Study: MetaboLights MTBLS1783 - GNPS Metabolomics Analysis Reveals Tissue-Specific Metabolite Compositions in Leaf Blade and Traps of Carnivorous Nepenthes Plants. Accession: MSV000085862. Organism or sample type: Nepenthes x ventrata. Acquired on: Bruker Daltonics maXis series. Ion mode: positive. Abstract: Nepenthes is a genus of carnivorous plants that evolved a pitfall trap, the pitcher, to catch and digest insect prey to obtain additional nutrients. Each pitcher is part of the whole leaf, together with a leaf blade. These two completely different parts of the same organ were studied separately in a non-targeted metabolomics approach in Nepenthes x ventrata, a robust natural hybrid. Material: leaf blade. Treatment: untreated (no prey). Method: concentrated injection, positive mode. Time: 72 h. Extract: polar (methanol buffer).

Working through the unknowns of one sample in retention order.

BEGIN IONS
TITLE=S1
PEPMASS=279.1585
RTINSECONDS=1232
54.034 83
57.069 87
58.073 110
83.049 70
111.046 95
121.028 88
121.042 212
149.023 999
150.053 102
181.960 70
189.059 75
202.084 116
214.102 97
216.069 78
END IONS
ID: [M+H]+ of C16H22O4; a weak lead is Diisobutyl phthalate, CC(C)COC(=O)c1ccccc1C(=O)OCC(C)C or something close to it. Class: Benzene and substituted derivatives. Confidence 0.55.
Fragment ions: 149.023: C8H5O3+ (C8H18O lost) | 121.028: C7H5O2+ (C9H18O2 lost) | 83.049: C5H7O+ (C11H16O3 lost) | 57.069: C4H9+
Candidates for C16H22O4 [M+H]+, with the chance of each: Dibutyl phthalate, CCCCOC(=O)c1ccccc1C(=O)OCCCC, p=0.25 | Octyl hydrogen phthalate, CCCCCCCCOC(=O)c1ccccc1C(=O)O, p=0.08 | Diisobutyl phthalate, CC(C)COC(=O)c1ccccc1C(=O)OCC(C)C, p=0.07 | Butyl isobutyl phthalate, CCCCOC(=O)c1ccccc1C(=O)OCC(C)C, p=0.04 | other, p=0.56

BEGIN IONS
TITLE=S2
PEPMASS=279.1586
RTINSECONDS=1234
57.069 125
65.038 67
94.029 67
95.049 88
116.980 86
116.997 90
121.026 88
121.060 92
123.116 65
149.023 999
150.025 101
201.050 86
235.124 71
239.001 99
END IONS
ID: C16H23O4+; most likely C16H22O4 as [M+H]+. No structure assigned. Class: Benzene and substituted derivatives. Confidence 0.90.
Fragment ions: 149.023: C8H5O3+ (C8H18O lost) | 123.116: C9H15+ (C7H8O4 lost) | 95.049: C6H7O+ (C10H16O3 lost) | 65.038: C5H5+ | 57.069: C4H9+
Candidates for C16H22O4 [M+H]+, with the chance of each: Dibutyl phthalate, CCCCOC(=O)c1ccccc1C(=O)OCCCC, p=0.30 | Diisobutyl phthalate, CC(C)COC(=O)c1ccccc1C(=O)OCC(C)C, p=0.11 | Octyl hydrogen phthalate, CCCCCCCCOC(=O)c1ccccc1C(=O)O, p=0.09 | Butyl isobutyl phthalate, CCCCOC(=O)c1ccccc1C(=O)OCC(C)C, p=0.05 | 2-Methyl butyl propyl phthalate, CCCOC(=O)c1ccccc1C(=O)OCC(C)CC, p=0.04 | other, p=0.41

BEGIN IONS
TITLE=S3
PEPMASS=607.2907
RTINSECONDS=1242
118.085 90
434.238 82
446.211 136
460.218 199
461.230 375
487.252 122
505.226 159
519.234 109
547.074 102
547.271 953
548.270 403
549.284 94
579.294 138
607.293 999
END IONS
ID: Ion formula probably C36H39N4O5+. Class: Tetrapyrroles and derivatives. Confidence 0.67.
Fragment ions: 607.293: C36H39N4O5+ (precursor) | 579.294: C35H39N4O4+ (CO lost) | 549.284: C34H37N4O3+ (C2H2O2 lost) | 547.271: C34H35N4O3+ (C2H4O2 lost) | 487.252: C34H33NO2+• | 446.211: C31H28NO2+ (C5H11N3O3 lost) | 118.085: C5H12NO2+

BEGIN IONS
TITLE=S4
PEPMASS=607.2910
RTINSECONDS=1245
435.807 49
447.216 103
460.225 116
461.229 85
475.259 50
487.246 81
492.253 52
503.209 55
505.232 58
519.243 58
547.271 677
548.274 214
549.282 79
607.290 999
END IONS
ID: Ion formula probably C36H39N4O5+. Class: Tetrapyrroles and derivatives. Confidence 0.60.
Fragment ions: 607.290: C36H39N4O5+ (precursor) | 549.282: C34H37N4O3+ (C2H2O2 lost) | 547.271: C34H35N4O3+ (C2H4O2 lost) | 503.209: C31H27N4O3+ (C5H12O2 lost) | 492.253: C33H34NO3+ (C3H5N3O2 lost) | 461.229: C29H33O5+ (C7H6N4 lost) | 460.225: C32H30NO2+ (C4H9N3O3 lost)

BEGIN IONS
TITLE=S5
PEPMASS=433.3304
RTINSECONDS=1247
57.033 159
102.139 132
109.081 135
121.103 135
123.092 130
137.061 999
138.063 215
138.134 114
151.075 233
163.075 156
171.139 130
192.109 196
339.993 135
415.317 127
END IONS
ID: C27H45O4+; most likely C27H44O4 as [M+H]+. No structure assigned.

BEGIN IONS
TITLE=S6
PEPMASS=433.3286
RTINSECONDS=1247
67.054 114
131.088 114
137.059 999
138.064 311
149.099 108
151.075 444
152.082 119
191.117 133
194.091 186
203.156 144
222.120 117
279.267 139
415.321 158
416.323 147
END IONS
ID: Ion formula probably C27H45O4+. Confidence 0.81.
Fragment ions: 415.321: C27H43O3+ (H2O lost) | 279.267: C19H35O+ (C8H10O3 lost) | 152.082: C9H12O2+• | 151.075: C9H11O2+ | 137.059: C8H9O2+ | 67.054: C5H7+
Candidates for C27H44O4 [M+H]+, with the chance of each: Cc1cc(O)cc2c1OC(C)(CCCC(C)CCCC(C)CCCC(C)C(=O)O)CC2, p=0.15 | other, p=0.85

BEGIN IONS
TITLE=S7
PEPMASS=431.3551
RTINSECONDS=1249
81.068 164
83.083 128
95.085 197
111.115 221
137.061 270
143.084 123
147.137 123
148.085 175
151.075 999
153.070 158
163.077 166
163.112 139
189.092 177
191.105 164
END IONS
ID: By mass alone: 147.137 C8H19O2+, 95.085 C7H11+.

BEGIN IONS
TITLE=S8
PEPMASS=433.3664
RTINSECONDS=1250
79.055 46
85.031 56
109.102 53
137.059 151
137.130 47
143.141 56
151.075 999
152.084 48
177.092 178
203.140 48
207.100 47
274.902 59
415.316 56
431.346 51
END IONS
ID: C28H49O3+; most likely C28H48O3 as [M+H]+. No structure assigned. Class: Prenol lipids. Confidence 0.75.
Fragment ions: 207.100: C12H15O3+ | 151.075: C9H11O2+ | 137.059: C8H9O2+
Candidates for C28H48O3 [M+H]+, with the chance of each: 13'-Hydroxy-gamma-tocopherol, Cc1c(O)cc2c(c1C)OC(C)(CCCC(C)CCCC(C)CCCC(C)CO)CC2, p=0.14 | Cc1cc(O)c(CO)c2c1OC(C)(CCCC(C)CCCC(C)CCCC(C)C)CC2, p=0.04 | other, p=0.82
